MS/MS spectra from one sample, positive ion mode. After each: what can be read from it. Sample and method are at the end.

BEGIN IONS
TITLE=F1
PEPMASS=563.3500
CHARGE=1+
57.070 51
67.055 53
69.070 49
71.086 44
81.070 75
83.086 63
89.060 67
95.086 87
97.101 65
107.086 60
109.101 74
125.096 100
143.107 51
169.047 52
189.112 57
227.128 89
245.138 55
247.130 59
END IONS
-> Small ions: 109.101 C8H13+, 107.086 C8H11+, 97.101 C7H13+, 95.086 C7H11+, 89.060 C4H9O2+, 83.086 C6H11+, 81.070 C6H9+, 71.086 C5H11+, 69.070 C5H9+, 67.055 C5H7+, 57.070 C4H9+. Possible markers: 89.060 (polyethylene glycol unit). Retention time: 4.1 min.

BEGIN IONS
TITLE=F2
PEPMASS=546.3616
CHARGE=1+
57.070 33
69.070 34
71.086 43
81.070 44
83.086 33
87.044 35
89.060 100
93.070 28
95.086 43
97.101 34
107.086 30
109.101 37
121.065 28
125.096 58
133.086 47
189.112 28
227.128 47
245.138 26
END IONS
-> Small ions: 109.101 C8H13+, 107.086 C8H11+, 97.101 C7H13+, 95.086 C7H11+, 93.070 C7H9+, 89.060 C4H9O2+, 87.044 C4H7O2+, 83.086 C6H11+, 81.070 C6H9+, 71.086 C5H11+, 69.070 C5H9+, 57.070 C4H9+. Possible markers: 89.060 (polyethylene glycol unit). Formula candidates: C28H52NO9+ 0.26. Retention time: 4.1 min.

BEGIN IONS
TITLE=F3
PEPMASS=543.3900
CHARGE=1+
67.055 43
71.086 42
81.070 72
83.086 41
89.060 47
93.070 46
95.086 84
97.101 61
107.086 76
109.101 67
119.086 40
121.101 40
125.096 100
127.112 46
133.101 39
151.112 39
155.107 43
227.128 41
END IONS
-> Tentative composition C30H55O8+. Estimated probability 0.63. Retention time: 4.2 min.
Assigned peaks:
227.128 C12H19O4+
155.107 C9H15O2+
151.112 C10H15O+
133.101 C10H13+
127.112 C8H15O+
125.096 C8H13O+
119.086 C9H11+
109.101 C8H13+
107.086 C8H11+
97.101 C7H13+
95.086 C7H11+
93.070 C7H9+
83.086 C6H11+
81.070 C6H9+
71.086 C5H11+
67.055 C5H7+

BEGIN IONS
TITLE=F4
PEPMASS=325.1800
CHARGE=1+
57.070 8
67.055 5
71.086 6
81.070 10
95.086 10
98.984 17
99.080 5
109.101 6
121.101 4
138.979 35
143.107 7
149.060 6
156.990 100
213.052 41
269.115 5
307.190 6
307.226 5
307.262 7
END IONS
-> Likely formula C14H29O6P ([M+H]+, ion C14H30O6P+). Estimated probability 0.86. Retention time: 4.2 min.
Assigned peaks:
269.115 C10H22O6P+ (loss of C4H8)
213.052 C6H14O6P+ (loss of C8H16)
156.990 C2H6O6P+ (loss of C12H24)
149.060 C9H9O2+ (loss of C5H21O4P)
143.107 C8H15O2+ (loss of C6H15O4P)
138.979 C2H4O5P+ (loss of C12H26O)
109.101 C8H13+
99.080 C6H11O+
98.984 H4O4P+
95.086 C7H11+
81.070 C6H9+
71.086 C5H11+
67.055 C5H7+
57.070 C4H9+

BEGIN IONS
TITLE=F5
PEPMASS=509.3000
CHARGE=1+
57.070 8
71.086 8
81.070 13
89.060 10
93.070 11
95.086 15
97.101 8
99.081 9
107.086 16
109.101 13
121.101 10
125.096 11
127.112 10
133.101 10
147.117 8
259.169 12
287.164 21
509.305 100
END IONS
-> Small ions: 147.117 C11H15+, 133.101 C10H13+, 109.101 C8H13+, 107.086 C8H11+, 97.101 C7H13+, 95.086 C7H11+, 93.070 C7H9+, 89.060 C4H9O2+, 81.070 C6H9+, 71.086 C5H11+, 57.070 C4H9+. Possible markers: 89.060 (polyethylene glycol unit). Formula candidates: C28H46O6P+ 0.15; C30H41N2O5+ 0.14. Retention time: 4.2 min.

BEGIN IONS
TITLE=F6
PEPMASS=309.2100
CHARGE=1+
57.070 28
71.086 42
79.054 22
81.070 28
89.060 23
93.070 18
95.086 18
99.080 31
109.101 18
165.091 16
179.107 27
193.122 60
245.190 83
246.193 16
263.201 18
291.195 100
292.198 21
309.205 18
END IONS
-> Small ions: 109.101 C8H13+, 95.086 C7H11+, 93.070 C7H9+, 89.060 C4H9O2+, 81.070 C6H9+, 79.054 C6H7+, 71.086 C5H11+, 57.070 C4H9+. Possible markers: 89.060 (polyethylene glycol unit). Retention time: 4.2 min.

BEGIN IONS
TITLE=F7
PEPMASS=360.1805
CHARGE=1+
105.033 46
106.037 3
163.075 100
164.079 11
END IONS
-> [M+NH4]+ of C20H22O5; best candidate, uncertain: Di(propylene glycol) dibenzoate, CC(COCC(C)OC(=O)c1ccccc1)OC(=O)c1ccccc1. Likely class: Benzene and substituted derivatives. Estimated probability 0.63. Retention time: 4.2 min.
Possible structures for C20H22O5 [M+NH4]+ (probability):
Di(propylene glycol) dibenzoate, CC(COCC(C)OC(=O)c1ccccc1)OC(=O)c1ccccc1, p=63%
2-(2-benzoyloxypropoxy)propyl benzoate, CC(COC(=O)c1ccccc1)OCC(C)OC(=O)c1ccccc1, p=14%
2-(1-benzoyloxypropan-2-yloxy)propyl benzoate, CC(COC(=O)c1ccccc1)OC(C)COC(=O)c1ccccc1, p=6%
3-(3-benzoyloxypropoxy)propyl benzoate, O=C(OCCCOCCCOC(=O)c1ccccc1)c1ccccc1, p=4%
other, p=13%
Assigned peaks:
163.075 C10H11O2+ (loss of C10H15NO3)
105.033 C7H5O+

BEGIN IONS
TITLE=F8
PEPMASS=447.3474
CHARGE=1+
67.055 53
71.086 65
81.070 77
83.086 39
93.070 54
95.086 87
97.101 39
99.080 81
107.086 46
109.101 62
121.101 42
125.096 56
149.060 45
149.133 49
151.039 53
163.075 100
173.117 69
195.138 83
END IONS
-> Tentative composition C28H47O4+. Estimated probability 0.58. Retention time: 4.2 min.
Assigned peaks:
195.138 C12H19O2+
173.117 C9H17O3+
163.075 C10H11O2+
151.039 C8H7O3+
149.133 C11H17+
149.060 C9H9O2+
125.096 C8H13O+
109.101 C8H13+
107.086 C8H11+
99.080 C6H11O+
97.101 C7H13+
95.086 C7H11+
93.070 C7H9+
83.086 C6H11+
81.070 C6H9+
71.086 C5H11+
67.055 C5H7+

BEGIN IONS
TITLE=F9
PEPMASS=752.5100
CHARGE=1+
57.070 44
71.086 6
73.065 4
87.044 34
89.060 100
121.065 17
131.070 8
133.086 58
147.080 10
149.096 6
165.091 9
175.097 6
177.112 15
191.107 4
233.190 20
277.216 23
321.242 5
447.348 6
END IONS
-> [M+NH4]+ of C38H70O13, probably CC(C)(C)CC(C)(C)c1ccc(OCCOCCOCCOCCOCCOCCOCCOCCOCCOCCOCCOCCO)cc1. Likely class: Benzene and substituted derivatives. Estimated probability 0.74. Retention time: 4.2 min.
Possible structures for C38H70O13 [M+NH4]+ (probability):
CC(C)(C)CC(C)(C)c1ccc(OCCOCCOCCOCCOCCOCCOCCOCCOCCOCCOCCOCCO)cc1, p=74%
CCCCCCCCc1ccc(OCCOCCOCCOCCOCCOCCOCCOCCOCCOCCOCCOCCO)cc1, p=4%
other, p=22%
Assigned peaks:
321.242 C20H33O3+ (*CCOCCOCCOc1ccc(C(C)(C)CC(C)(C)C)cc1)
277.216 C18H29O2+ (*CCOCCOc1ccc(C(C)(C)CC(C)(C)C)cc1)
233.190 C16H25O+ (*CCOc1ccc(C(C)(C)CC(C)(C)C)cc1)
191.107 C12H15O2+
177.112 C8H17O4+ (*CCOCCOCCOCCO)
175.097 C8H15O4+
165.091 C10H13O2+
149.096 C10H13O+
147.080 C10H11O+
133.086 C6H13O3+ (*CCOCCOCCO)
131.070 C6H11O3+
121.065 C8H9O+
89.060 C4H9O2+ (*CCOCCO)
87.044 C4H7O2+
73.065 C4H9O+
71.086 C5H11+ (*CC(C)(C)C)
57.070 C4H9+ (*C(C)(C)C)

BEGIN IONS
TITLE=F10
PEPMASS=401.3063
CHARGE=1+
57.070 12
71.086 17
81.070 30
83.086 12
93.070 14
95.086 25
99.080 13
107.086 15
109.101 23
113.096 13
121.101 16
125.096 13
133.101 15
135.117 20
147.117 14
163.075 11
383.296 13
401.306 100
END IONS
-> The ion is C26H41O3+. This scan alone may not settle the call. Estimated probability 0.95. Retention time: 4.2 min.
Assigned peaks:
401.306 precursor
383.296 C26H39O2+ (loss of H2O)
163.075 C10H11O2+
147.117 C11H15+
135.117 C10H15+
133.101 C10H13+
125.096 C8H13O+
113.096 C7H13O+
109.101 C8H13+
107.086 C8H11+
99.080 C6H11O+
95.086 C7H11+
93.070 C7H9+
83.086 C6H11+
81.070 C6H9+
71.086 C5H11+
57.070 C4H9+

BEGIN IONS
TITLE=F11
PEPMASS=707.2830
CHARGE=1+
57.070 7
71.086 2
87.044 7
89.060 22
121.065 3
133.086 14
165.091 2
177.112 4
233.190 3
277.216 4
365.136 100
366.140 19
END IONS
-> Tentative composition C40H44NaO10+. Estimated probability 0.59. Retention time: 4.2 min.
Assigned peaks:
277.216 C18H29O2+
87.044 C4H7O2+
57.070 C4H9+

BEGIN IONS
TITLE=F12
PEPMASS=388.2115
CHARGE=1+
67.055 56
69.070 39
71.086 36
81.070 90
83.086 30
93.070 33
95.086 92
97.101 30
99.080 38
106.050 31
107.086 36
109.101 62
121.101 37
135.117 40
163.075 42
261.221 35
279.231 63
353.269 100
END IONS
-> Tentative composition C22H30NO5+. This scan alone may not settle the call. Estimated probability 0.88. Retention time: 4.2 min.
Assigned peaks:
163.075 C10H11O2+
135.117 C10H15+
109.101 C8H13+
107.086 C8H11+
99.080 C6H11O+
97.101 C7H13+
95.086 C7H11+
93.070 C7H9+
83.086 C6H11+
81.070 C6H9+
71.086 C5H11+
69.070 C5H9+
67.055 C5H7+

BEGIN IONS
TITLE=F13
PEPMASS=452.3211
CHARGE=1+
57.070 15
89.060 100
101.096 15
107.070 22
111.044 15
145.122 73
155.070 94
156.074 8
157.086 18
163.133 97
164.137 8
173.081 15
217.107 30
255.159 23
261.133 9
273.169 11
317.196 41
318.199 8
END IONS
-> [M+NH4]+ of C22H42O8, probably Bis[2-(2-butoxyethoxy)ethyl] hexandioate, CCCCOCCOCCOC(=O)CCCCC(=O)OCCOCCOCCCC. Estimated probability 0.71. Retention time: 4.2 min.
Possible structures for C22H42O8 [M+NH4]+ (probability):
Bis[2-(2-butoxyethoxy)ethyl] hexandioate, CCCCOCCOCCOC(=O)CCCCC(=O)OCCOCCOCCCC, p=71%
bis[2-(2-butoxyethoxy)ethyl] 2-propylpropanedioate, CCCCOCCOCCOC(=O)C(CCC)C(=O)OCCOCCOCCCC, p=3%
other, p=26%
Assigned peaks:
217.107 C10H17O5+
173.081 C8H13O4+
163.133 C8H19O3+ (*OCCOCCOCCCC)
157.086 C8H13O3+
155.070 C8H11O3+
145.122 C8H17O2+ (*CCOCCOCCCC)
111.044 C6H7O2+
107.070 C4H11O3+
101.096 C6H13O+ (*CCOCCCC)
89.060 C4H9O2+
57.070 C4H9+ (*CCCC)

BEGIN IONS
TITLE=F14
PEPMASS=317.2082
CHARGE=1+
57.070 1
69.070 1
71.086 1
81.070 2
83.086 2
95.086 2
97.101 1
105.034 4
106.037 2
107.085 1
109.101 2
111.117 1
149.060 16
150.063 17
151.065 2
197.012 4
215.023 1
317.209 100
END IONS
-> Tentative composition C18H30NaO3+. Another ion of the same compound would help confirm this. Retention time: 4.3 min.

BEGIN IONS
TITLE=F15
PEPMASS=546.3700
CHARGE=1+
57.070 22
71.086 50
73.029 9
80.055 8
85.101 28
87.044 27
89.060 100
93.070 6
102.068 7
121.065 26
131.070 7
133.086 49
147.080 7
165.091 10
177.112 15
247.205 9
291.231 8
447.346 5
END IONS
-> Small ions: 93.070 C7H9+, 89.060 C4H9O2+, 87.044 C4H7O2+, 85.101 C6H13+, 73.029 C3H5O2+, 71.086 C5H11+, 57.070 C4H9+. Possible markers: 89.060 (polyethylene glycol unit). Retention time: 4.3 min.

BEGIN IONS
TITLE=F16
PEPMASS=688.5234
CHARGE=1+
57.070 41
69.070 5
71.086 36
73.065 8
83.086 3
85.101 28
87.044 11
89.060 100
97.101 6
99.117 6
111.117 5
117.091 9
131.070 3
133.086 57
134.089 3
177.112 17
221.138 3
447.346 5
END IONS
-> Tentatively CCCCCCCCCCCCOCCOCCOCCOCCOCCOCCOCCOCCOCCOCCOCCO or a related isomer (C34H70O12, [M+NH4]+). Likely class: Organooxygen compounds. Estimated probability 0.57. Retention time: 4.4 min.
Possible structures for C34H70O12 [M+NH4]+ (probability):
CCCCCCCCCCCCOCCOCCOCCOCCOCCOCCOCCOCCOCCOCCOCCO, p=57%
other, p=43%
Assigned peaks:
177.112 C8H17O4+
133.086 C6H13O3+
117.091 C6H13O2+
111.117 C8H15+
99.117 C7H15+
97.101 C7H13+
89.060 C4H9O2+
87.044 C4H7O2+
85.101 C6H13+
73.065 C4H9O+
71.086 C5H11+
69.070 C5H9+
57.070 C4H9+

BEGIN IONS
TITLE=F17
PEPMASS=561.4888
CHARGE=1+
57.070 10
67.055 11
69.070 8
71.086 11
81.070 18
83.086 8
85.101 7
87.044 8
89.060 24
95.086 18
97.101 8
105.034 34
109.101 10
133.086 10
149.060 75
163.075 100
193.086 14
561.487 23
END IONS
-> Tentative composition C36H65O4+. Estimated probability 0.56. Retention time: 4.4 min.
Assigned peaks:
561.487 precursor
193.086 C11H13O3+
163.075 C10H11O2+
149.060 C9H9O2+
109.101 C8H13+
105.034 C7H5O+
97.101 C7H13+
95.086 C7H11+
87.044 C4H7O2+
85.101 C6H13+
83.086 C6H11+
81.070 C6H9+
71.086 C5H11+
69.070 C5H9+
67.055 C5H7+
57.070 C4H9+

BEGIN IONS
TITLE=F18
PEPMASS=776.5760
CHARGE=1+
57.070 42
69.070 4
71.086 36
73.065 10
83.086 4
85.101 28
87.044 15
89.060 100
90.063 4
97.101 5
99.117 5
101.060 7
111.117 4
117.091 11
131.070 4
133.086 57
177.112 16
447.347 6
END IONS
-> Likely formula C38H78O14 ([M+NH4]+, ion C38H82NO14+). Estimated probability 0.85. Retention time: 4.4 min.
Possible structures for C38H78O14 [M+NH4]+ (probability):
CCCCCCCCCCCCOCCOCCOCCOCCOCCOCCOCCOCCOCCOCCOCCOCCOCCO, p=30%
other, p=70%
Assigned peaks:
177.112 C8H17O4+
133.086 C6H13O3+
131.070 C6H11O3+
117.091 C6H13O2+
111.117 C8H15+
101.060 C5H9O2+
99.117 C7H15+
97.101 C7H13+
89.060 C4H9O2+
87.044 C4H7O2+
85.101 C6H13+
73.065 C4H9O+
71.086 C5H11+
69.070 C5H9+
57.070 C4H9+

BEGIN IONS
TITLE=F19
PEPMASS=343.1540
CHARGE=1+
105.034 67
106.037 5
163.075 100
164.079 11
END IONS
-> [M+H]+ of C20H22O5; best candidate, uncertain: Di(propylene glycol) dibenzoate, CC(COCC(C)OC(=O)c1ccccc1)OC(=O)c1ccccc1. Likely class: Benzene and substituted derivatives. Estimated probability 0.61. Retention time: 4.4 min.
Possible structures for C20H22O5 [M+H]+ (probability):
Di(propylene glycol) dibenzoate, CC(COCC(C)OC(=O)c1ccccc1)OC(=O)c1ccccc1, p=61%
2-(2-benzoyloxypropoxy)propyl benzoate, CC(COC(=O)c1ccccc1)OCC(C)OC(=O)c1ccccc1, p=11%
3-(3-benzoyloxypropoxy)propyl benzoate, O=C(OCCCOCCCOC(=O)c1ccccc1)c1ccccc1, p=10%
2-(1-benzoyloxypropan-2-yloxy)propyl benzoate, CC(COC(=O)c1ccccc1)OC(C)COC(=O)c1ccccc1, p=9%
other, p=9%
Assigned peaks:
163.075 C10H11O2+ (loss of C10H12O3)
105.034 C7H5O+

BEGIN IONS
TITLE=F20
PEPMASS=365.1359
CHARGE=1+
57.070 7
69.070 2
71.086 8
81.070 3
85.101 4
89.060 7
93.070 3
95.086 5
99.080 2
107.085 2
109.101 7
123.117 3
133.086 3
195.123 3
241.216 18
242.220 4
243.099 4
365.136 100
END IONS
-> Likely formula C20H22O5 ([M+Na]+, ion C20H22NaO5+). This scan alone may not settle the call. Estimated probability 0.83. Retention time: 4.4 min.
Assigned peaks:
365.136 precursor
243.099 C13H16NaO3+ (loss of C7H6O2)
123.117 C9H15+
109.101 C8H13+
107.085 C8H11+
99.080 C6H11O+
95.086 C7H11+
93.070 C7H9+
85.101 C6H13+
81.070 C6H9+
71.086 C5H11+
69.070 C5H9+
57.070 C4H9+

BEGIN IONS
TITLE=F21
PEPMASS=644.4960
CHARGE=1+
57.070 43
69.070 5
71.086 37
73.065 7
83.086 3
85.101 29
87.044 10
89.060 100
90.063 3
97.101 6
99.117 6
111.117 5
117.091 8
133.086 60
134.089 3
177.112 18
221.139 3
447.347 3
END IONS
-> Tentatively CCCCCCCCCCCCOCCOCCOCCOCCOCCOCCOCCOCCOCCOCCO or a related isomer (C32H66O11, [M+NH4]+). Likely class: Organooxygen compounds. Estimated probability 0.54. Retention time: 4.4 min.
Possible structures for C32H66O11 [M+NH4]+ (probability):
CCCCCCCCCCCCOCCOCCOCCOCCOCCOCCOCCOCCOCCOCCO, p=54%
other, p=46%
Assigned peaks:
177.112 C8H17O4+
133.086 C6H13O3+
117.091 C6H13O2+
111.117 C8H15+
99.117 C7H15+
97.101 C7H13+
89.060 C4H9O2+
87.044 C4H7O2+
85.101 C6H13+
73.065 C4H9O+
71.086 C5H11+
69.070 C5H9+
57.070 C4H9+

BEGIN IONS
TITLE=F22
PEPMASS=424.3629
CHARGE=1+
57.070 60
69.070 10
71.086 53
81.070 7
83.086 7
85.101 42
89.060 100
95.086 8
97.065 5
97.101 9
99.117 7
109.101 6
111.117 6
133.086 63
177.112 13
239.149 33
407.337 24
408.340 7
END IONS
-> Tentatively Laureth-5, CCCCCCCCCCCCOCCOCCOCCOCCOCCO or a related isomer (C22H46O6, [M+NH4]+). Estimated probability 0.68. Retention time: 4.4 min.
Possible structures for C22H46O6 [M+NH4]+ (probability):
Laureth-5, CCCCCCCCCCCCOCCOCCOCCOCCOCCO, p=68%
CCCCCC(C)CCCCCOCCOCCOCCOCCOCCO, p=7%
CCCCCCCCC(C)CCOCCOCCOCCOCCOCCO, p=6%
CCCCCCC(C)CCCCOCCOCCOCCOCCOCCO, p=3%
other, p=16%
Assigned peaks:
407.337 C22H47O6+ (loss of NH3)
239.149 C10H23O6+ (loss of C12H27N)
111.117 C8H15+
109.101 C8H13+
99.117 C7H15+
97.101 C7H13+
97.065 C6H9O+
95.086 C7H11+
85.101 C6H13+
83.086 C6H11+
81.070 C6H9+
71.086 C5H11+
69.070 C5H9+
57.070 C4H9+

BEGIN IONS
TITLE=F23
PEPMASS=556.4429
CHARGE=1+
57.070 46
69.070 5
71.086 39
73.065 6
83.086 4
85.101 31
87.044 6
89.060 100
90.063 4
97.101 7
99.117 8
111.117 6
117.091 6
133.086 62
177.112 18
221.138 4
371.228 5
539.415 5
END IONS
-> [M+NH4]+ of C28H58O9; probably Octaethylene glycol monododecyl ether, CCCCCCCCCCCCOCCOCCOCCOCCOCCOCCOCCOCCO or a near isomer. Likely class: Organooxygen compounds. Estimated probability 0.74. Retention time: 4.4 min.
Possible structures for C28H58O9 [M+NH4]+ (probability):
Octaethylene glycol monododecyl ether, CCCCCCCCCCCCOCCOCCOCCOCCOCCOCCOCCOCCO, p=74%
other, p=26%
Assigned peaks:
539.415 C28H59O9+ (loss of NH3)
371.228 C16H35O9+ (loss of C12H27N)
177.112 C8H17O4+
133.086 C6H13O3+
117.091 C6H13O2+
111.117 C8H15+
99.117 C7H15+
97.101 C7H13+
89.060 C4H9O2+
87.044 C4H7O2+
85.101 C6H13+
73.065 C4H9O+
71.086 C5H11+
69.070 C5H9+
57.070 C4H9+

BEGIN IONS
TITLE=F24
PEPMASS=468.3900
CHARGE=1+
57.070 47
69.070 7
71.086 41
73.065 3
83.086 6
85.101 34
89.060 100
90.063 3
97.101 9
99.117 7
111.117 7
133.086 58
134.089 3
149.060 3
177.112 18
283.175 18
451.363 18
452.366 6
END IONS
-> Tentatively Hexaethylene glycol monododecyl ether, CCCCCCCCCCCCOCCOCCOCCOCCOCCOCCO or a related isomer (C24H50O7, [M+NH4]+). Likely class: Organooxygen compounds. Estimated probability 0.57. Retention time: 4.4 min.
Possible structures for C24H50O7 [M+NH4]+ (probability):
Hexaethylene glycol monododecyl ether, CCCCCCCCCCCCOCCOCCOCCOCCOCCOCCO, p=57%
other, p=43%
Assigned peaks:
451.363 C24H51O7+ (loss of NH3)
283.175 C12H27O7+ (loss of C12H27N)
111.117 C8H15+
99.117 C7H15+
97.101 C7H13+
85.101 C6H13+
83.086 C6H11+
71.086 C5H11+
69.070 C5H9+
57.070 C4H9+

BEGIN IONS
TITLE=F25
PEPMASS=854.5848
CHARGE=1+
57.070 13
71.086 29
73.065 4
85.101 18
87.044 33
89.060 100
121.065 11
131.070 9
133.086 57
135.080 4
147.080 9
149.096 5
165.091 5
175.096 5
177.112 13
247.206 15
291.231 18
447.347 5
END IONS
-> Tentatively CCCCCCCCCc1ccc(OCCOCCOCCOCCOCCOCCOCCOCCOCCOCCOCCOCCOCCOCCO)cc1 or a related isomer (C43H80O15, [M+NH4]+). Likely class: Phenol ethers. Estimated probability 0.52. Retention time: 4.4 min.
Possible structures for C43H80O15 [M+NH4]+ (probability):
CCCCCCCCCc1ccc(OCCOCCOCCOCCOCCOCCOCCOCCOCCOCCOCCOCCOCCOCCO)cc1, p=33%
CCC(C)CCC(CC)c1ccc(OCCOCCOCCOCCOCCOCCOCCOCCOCCOCCOCCOCCOCCOCCO)cc1, p=6%
CCCCCCC(C)(C)c1ccc(OCCOCCOCCOCCOCCOCCOCCOCCOCCOCCOCCOCCOCCOCCO)cc1, p=4%
other, p=57%
Assigned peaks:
447.347 C28H47O4+
291.231 C19H31O2+
247.206 C17H27O+
177.112 C8H17O4+
175.096 C8H15O4+
165.091 C10H13O2+
149.096 C10H13O+
147.080 C10H11O+
135.080 C9H11O+
133.086 C6H13O3+
131.070 C6H11O3+
121.065 C8H9O+
89.060 C4H9O2+
87.044 C4H7O2+
85.101 C6H13+
73.065 C4H9O+
71.086 C5H11+
57.070 C4H9+

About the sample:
Sample origin: Homo sapiens
MS platform: Q Exactive
Sample metadata: time: day 5; material: arm skin swab; method: C18 reverse phase, positive ESI, Q Exactive; extract: ethanol-water (9:1)
